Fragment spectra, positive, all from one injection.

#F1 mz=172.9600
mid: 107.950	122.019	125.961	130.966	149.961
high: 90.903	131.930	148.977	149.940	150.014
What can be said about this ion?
Likely inorganic or metal-containing ion. Observed at 7 s.

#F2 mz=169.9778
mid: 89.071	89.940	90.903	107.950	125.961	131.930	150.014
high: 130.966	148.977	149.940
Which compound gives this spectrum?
Likely inorganic or metal-containing ion. Observed at 7 s.

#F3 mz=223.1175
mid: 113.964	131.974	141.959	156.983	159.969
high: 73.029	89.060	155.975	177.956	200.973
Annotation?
Likely formula C9H18O6 ([M+H]+, ion C9H19O6+). Much of the strong signal is not assigned to this ion. Observed at 7 s.

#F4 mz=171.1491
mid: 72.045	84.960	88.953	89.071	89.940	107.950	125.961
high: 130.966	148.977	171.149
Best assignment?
Tentative composition C9H19N2O+. Much of the strong signal is not assigned to this ion. Observed at 8 s.

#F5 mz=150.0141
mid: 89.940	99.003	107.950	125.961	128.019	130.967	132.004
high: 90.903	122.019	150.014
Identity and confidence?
Likely inorganic or metal-containing ion. This scan alone may not settle the call. Observed at 8 s.

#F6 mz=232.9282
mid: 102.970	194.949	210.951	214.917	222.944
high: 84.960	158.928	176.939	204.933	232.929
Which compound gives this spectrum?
Likely inorganic or metal-containing ion. Observed at 8 s.

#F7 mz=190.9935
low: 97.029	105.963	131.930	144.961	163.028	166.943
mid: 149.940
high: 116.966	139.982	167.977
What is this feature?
Likely inorganic or metal-containing ion. Observed at 9 s.

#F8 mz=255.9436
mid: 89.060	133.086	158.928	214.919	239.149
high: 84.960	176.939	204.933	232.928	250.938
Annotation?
Likely inorganic or metal-containing ion. Observed at 10 s.

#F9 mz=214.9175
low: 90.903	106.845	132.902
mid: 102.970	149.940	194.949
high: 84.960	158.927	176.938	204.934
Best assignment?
Likely inorganic or metal-containing ion. Observed at 10 s.

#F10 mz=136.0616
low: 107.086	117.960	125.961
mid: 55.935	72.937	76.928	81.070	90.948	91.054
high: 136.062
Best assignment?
Tentative composition C5H6N5+. Observed at 10 s.

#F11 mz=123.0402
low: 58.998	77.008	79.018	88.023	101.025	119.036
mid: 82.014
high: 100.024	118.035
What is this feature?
Reads as magnesium adduct ion (MgC4H7N2O+). Observed at 13 s.

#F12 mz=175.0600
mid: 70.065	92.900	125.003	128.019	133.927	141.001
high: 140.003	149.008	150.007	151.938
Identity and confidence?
Small ions: 70.065 C4H8N+. Observed at 13 s.

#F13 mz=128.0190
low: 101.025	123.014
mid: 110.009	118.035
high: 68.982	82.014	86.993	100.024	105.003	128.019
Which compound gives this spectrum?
Reads as magnesium adduct ion (MgC3H6NO3+). Observed at 14 s.

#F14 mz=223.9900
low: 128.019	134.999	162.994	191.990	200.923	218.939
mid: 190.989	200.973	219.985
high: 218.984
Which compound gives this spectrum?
Likely metal adduct ion. Observed at 14 s.

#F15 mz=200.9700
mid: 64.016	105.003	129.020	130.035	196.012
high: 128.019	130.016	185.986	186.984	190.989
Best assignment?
Likely inorganic or metal-containing ion. This scan alone may not settle the call. Observed at 14 s.

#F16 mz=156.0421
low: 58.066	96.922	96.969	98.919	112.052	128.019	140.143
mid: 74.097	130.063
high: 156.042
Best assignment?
Tentative composition C3H11NO4P+. This scan alone may not settle the call. Observed at 14 s.

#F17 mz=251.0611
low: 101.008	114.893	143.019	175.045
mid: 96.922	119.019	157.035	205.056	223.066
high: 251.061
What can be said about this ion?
Neutral losses: CO to 223.066, CH2O2 to 205.056, C5H8O4 to 119.019. Observed at 15 s.

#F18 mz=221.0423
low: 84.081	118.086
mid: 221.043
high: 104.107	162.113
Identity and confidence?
Tentative composition C6H14KO6+. This ion alone may not settle the call. Much of the strong signal is not assigned to this ion. Observed at 16 s.

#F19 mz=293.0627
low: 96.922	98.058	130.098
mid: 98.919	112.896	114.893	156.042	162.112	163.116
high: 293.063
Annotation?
Tentative composition C12H14NaO7+. This ion alone may not settle the call. Observed at 16 s.

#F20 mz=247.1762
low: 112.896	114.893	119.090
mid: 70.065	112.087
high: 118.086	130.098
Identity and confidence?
Tentative formulas, best first: C10H23N4O3+ (72% of fragment height). If right, neutral C10H22N4O3, [M+H]+. If C10H23N4O3+: main product ions: 130.098 C5H12N3O+, 118.086 C5H12NO2+, 112.087 C5H10N3+, 70.065 C4H8N+. Observed at 17 s.

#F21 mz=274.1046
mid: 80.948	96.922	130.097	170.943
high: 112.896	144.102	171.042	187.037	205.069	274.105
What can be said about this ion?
Small ions: 144.102 C7H14NO2+, 130.097 C5H12N3O+. Observed at 17 s.

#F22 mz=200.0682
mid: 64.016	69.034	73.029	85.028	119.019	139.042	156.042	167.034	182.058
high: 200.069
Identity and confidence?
Tentative composition C7H15KNO3+. This ion alone may not settle the call. Observed at 17 s.
Fragment ions: m/z 69.034 C4H5O+; m/z 73.029 C3H5O2+; m/z 85.028 C4H5O2+; m/z 156.042 C5H11KNO2+; m/z 182.058 C7H13KNO2+; m/z 200.069 precursor

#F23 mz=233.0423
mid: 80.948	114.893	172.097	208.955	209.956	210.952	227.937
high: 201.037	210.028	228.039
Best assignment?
No confident match or formula. Observed at 18 s.

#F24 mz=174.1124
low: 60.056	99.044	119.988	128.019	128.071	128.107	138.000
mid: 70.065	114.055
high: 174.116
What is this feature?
Neutral losses: CH2O2 to 128.107, C2H6O to 128.071. Small ions: 114.055 C5H8NO2+, 70.065 C4H8N+. Observed at 18 s.

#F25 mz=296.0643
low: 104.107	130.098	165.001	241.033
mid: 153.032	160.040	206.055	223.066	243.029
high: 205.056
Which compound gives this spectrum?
Tentative composition C8H20KNO6P+. This scan alone may not settle the call. Much of the strong signal is not assigned to this ion. Observed at 18 s.

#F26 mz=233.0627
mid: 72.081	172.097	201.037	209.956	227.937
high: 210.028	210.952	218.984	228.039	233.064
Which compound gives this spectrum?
Neutral losses: CH4O to 201.037. Observed at 19 s.

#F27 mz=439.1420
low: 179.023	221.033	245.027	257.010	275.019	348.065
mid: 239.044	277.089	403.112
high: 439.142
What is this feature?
Tentative composition C15H28NaO13+. This scan alone may not settle the call. Observed at 19 s.

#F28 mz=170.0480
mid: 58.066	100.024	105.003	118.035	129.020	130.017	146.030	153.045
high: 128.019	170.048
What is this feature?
Tentative composition C4H12NO4S+. This scan alone may not settle the call. Observed at 20 s.

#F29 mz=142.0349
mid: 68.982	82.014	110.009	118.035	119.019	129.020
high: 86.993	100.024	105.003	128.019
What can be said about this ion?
Reads as magnesium adduct ion (MgC4H8NO3+). Observed at 20 s.

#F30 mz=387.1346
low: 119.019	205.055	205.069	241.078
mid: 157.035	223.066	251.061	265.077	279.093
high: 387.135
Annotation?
Neutral losses: C6H10O4 to 241.078. Observed at 20 s.

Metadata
Source given for the study: environmental samples
Mass spectrometer: Q Exactive
Preparation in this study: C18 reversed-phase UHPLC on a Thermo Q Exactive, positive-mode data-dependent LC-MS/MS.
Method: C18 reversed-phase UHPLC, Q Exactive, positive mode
Study: EMP 500 Metabolomics
MassIVE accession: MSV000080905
